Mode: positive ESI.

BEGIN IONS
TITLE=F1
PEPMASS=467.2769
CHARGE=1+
57.0705 25 C4H9+
69.0701 6 C5H9+
71.0860 15 C5H11+
81.0701 14 C6H9+
83.0857 9 C6H11+
85.1013 14 C6H13+
95.0857 18 C7H11+
98.9843 15 H4O4P+
109.1013 7 C8H13+
137.0004 6 C3H6O4P+
155.0104 40 C3H8O5P+
313.2735 100 C19H37O3+ loss of C3H7O5P
341.2052 6
449.2657 9 C22H42O7P+ loss of H2O
END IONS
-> Best ion formula, uncertain: C22H44O8P+. (p = 0.68). Retention time: 383 s.

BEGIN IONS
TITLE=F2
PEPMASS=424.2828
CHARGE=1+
84.0809 11 C5H10N+
90.9773 10
101.9998 7
155.0096 9 C3H8O5P+
187.9147 7
252.2685 100 C17H34N+ loss of C3H9O6P
270.2799 42 C17H36NO+ loss of C3H7O5P
344.9834 7
350.2464 7 C17H37NO4P+ loss of C3H6O2
360.9881 8
379.9899 8
406.2721 22 C20H41NO5P+ loss of H2O
421.3592 8
424.2816 21 precursor
END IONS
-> Tentatively the lipid LPE O-15:1 (C20H42NO6P, [M+H]+). This scan alone may not settle the call. (p = 0.67). Retention time: 366 s.

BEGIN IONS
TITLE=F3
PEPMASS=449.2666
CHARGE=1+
57.0340 19 C3H5O+
57.0705 31 C4H9+
71.0860 27 C5H11+
81.0701 10 C6H9+
83.0856 9 C6H11+
85.1017 21 C6H13+
95.0857 22 C7H11+
98.9842 48
137.0000 77
155.0106 100
193.0258 13 C11H6NaO2+
211.0372 10 C11H8NaO3+
313.2730 56
449.2667 39 precursor
END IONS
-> Best ion formula, uncertain: C27H38NaO4+. Another ion of the same compound would help confirm this. (p = 0.78). Retention time: 382 s.

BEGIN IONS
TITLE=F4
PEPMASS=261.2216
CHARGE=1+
67.0546 19 C5H7+ loss of C13H22O
79.0545 18 C6H7+ loss of C12H22O
81.0701 22 C6H9+ loss of C12H20O
93.0699 28 C7H9+ loss of C11H20O
95.0856 19 C7H11+ loss of C11H18O
107.0855 23 C8H11+ loss of C10H18O
121.1013 25 C9H13+ loss of C9H16O
131.0858 19 C10H11+ loss of C8H18O
135.1170 22 C10H15+ loss of C8H14O
145.1015 19 C11H13+ loss of C7H16O
163.1482 18 C12H19+ loss of C6H10O
173.1324 18 C13H17+ loss of C5H12O
243.2110 75 C18H27+ loss of H2O
261.2215 100 precursor
END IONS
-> Tentatively the lipid FA 18:3 (C18H30O2, [M+H-H2O]+). (p = 0.54). Retention time: 381 s.

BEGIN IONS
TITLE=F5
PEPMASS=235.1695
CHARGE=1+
57.0704 20 C4H9+ from *C(C)(C)C
64.8904 1
123.0438 2 C7H7O2+ loss of C8H16
123.8483 1
179.1068 26 C11H15O2+ from *c1cc(C=O)cc(C(C)(C)C)c1O
189.0435 1
195.1343 1
203.1899 1
235.1695 100 precursor
END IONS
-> [M+H]+ of C15H22O2, probably 3,5-Ditert-butyl-4-hydroxybenzaldehyde, CC(C)(C)c1cc(C=O)cc(C(C)(C)C)c1O. (p = 0.88). Retention time: 381 s.
Structure candidates for C15H22O2 [M+H]+, most likely first: 3,5-Ditert-butyl-4-hydroxybenzaldehyde, CC(C)(C)c1cc(C=O)cc(C(C)(C)C)c1O, p=0.88; 3,5-Di-tert-butylsalicylaldehyde, CC(C)(C)c1cc(C=O)c(O)c(C(C)(C)C)c1, p=0.06; not listed, p=0.06

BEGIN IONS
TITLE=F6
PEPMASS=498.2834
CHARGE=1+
57.0704 14 C4H9+
60.0449 8 C2H6NO+
71.0860 12 C5H11+
85.1012 8 C6H13+
88.0394 57 C3H6NO2+
95.0856 8 C7H11+
98.9840 9 H4O4P+
106.0499 27 C3H8NO3+
155.0105 27 C3H8O5P+
173.0210 8 C3H10O6P+
239.2365 6 C16H31O+
313.2738 100 C19H37O3+ loss of C3H8NO6P
326.2700 9 C19H36NO3+ loss of C3H9O6P
393.2398 12 C19H38O6P+ loss of C3H7NO3
END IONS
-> Tentatively the lipid LPS 16:0 (C22H44NO9P, [M+H]+). (p = 0.61). Retention time: 367 s.

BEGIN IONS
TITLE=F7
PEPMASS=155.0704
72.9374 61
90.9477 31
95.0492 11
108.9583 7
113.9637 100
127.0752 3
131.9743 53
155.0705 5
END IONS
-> Composition C8H11O3+; not identified further. Much of the strong signal is not assigned to this ion. Retention time: 353 s.

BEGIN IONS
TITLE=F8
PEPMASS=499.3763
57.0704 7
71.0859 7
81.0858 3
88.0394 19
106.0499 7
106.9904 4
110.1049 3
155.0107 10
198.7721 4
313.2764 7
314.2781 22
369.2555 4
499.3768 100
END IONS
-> Best ion formula, uncertain: C30H52NaO4+. Another ion of the same compound would help confirm this. Retention time: 366 s.

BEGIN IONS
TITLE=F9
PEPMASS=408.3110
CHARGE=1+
95.0856 3
107.0854 3
121.1009 3
147.1171 4 C11H15+
159.1167 8 C12H15+
213.1643 9 C16H21+ loss of C8H21NO4
227.1789 4
241.1585 3
247.1694 3
319.2412 11
337.2526 42 C24H33O+ loss of H9NO3
355.2631 100 C24H35O2+ loss of 2 H2O + NH3
373.2742 35 C24H37O3+ loss of H2O + NH3
408.3109 7 precursor
END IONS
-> Likely 7alpha-hydroxy-3-oxo-5beta-cholan-24-oate, CC(CCC(=O)O)C1CCC2C3C(O)CC4CC(=O)CCC4(C)C3CCC12C or a close isomer (C24H38O4, [M+NH4]+). (p = 0.82). Retention time: 350 s.
Structure candidates for C24H38O4 [M+NH4]+, most likely first: 12alpha-hydroxy-3-oxo-5beta-cholan-24-oate, CC(CCC(=O)O)C1CCC2C3CCC4CC(=O)CCC4(C)C3CC(O)C12C, p=0.28; 7alpha-hydroxy-3-oxo-5beta-cholan-24-oate, CC(CCC(=O)O)C1CCC2C3C(O)CC4CC(=O)CCC4(C)C3CCC12C, p=0.21; CC(CCC(=O)O)C1CCC2C3CC(=O)C4CC(O)CCC4(C)C3CCC12C, p=0.03; not listed, p=0.48

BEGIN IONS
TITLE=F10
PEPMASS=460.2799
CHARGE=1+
119.0856 7 C9H11+
120.9663 8
145.9980 8 C2H6NNaO3P+
176.9924 39 C3H7NaO5P+
195.0027 5 C3H9NaO6P+
337.2718 3
399.2267 9 C19H37NaO5P+ loss of C2H7NO
417.2377 100 C19H39NaO6P+ loss of C2H5N
460.2801 12 precursor
END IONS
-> Tentatively the lipid LPE O-16:1 (C21H44NO6P, [M+Na]+). (p = 0.54). Retention time: 383 s.

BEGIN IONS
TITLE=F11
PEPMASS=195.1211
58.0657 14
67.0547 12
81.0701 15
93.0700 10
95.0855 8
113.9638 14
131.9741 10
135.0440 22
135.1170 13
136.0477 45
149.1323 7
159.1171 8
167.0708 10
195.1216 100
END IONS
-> Best ion formula, uncertain: C12H19S+. Possibly formed in the source. Retention time: 364 s.

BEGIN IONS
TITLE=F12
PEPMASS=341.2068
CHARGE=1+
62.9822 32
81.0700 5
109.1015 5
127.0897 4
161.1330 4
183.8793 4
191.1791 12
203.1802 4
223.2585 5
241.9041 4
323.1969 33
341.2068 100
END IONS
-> Neutral losses: H2O to 323.1969. By mass alone: 161.1330 C12H17+, 109.1015 C8H13+, 81.0700 C6H9+. Retention time: 365 s.

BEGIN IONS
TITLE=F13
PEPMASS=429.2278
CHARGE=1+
119.0855 100 C9H11+
120.9151 18
133.1015 89 C10H13+
195.7683 17
213.2111 16
377.4073 17
END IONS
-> Best ion formula, uncertain: C25H33O6+. (p = 0.85). Retention time: 359 s.

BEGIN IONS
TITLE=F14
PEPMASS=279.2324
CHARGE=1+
67.0546 73 C5H7+
69.0704 9 C5H9+
80.9481 16
81.0701 100 C6H9+ loss of C12H22O2
95.0856 94 C7H11+ loss of C11H20O2
109.1012 40 C8H13+ loss of C10H18O2
121.1011 12 C9H13+ loss of C9H18O2
123.1170 28 C9H15+ loss of C9H16O2
137.1327 13 C10H17+ loss of C8H14O2
167.0853 25
195.0801 21
223.0756 34
251.0699 18
279.2323 32 precursor
END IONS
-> Tentatively the lipid FA 18:2;O (C18H32O3, [M+H-H2O]+). (p = 0.53). Retention time: 378 s.

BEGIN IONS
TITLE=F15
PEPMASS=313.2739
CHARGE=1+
55.0547 9 C4H7+
57.0340 8 C3H5O+
57.0704 48 C4H9+
67.0547 6 C5H7+
69.0703 10 C5H9+
71.0859 41 C5H11+
81.0701 13 C6H9+
83.0858 13 C6H11+
85.1012 23 C6H13+
95.0857 25 C7H11+
97.1013 8 C7H13+
123.1166 6 C9H15+ loss of C10H22O3
308.3153 6
313.2730 100 precursor
END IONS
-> Likely the lipid MG 16:0 (C19H38O4, [M+H-H2O]+). (p = 0.83). Retention time: 385 s.

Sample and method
Source given for the study: environmental samples
Instrument: Q Exactive
Sample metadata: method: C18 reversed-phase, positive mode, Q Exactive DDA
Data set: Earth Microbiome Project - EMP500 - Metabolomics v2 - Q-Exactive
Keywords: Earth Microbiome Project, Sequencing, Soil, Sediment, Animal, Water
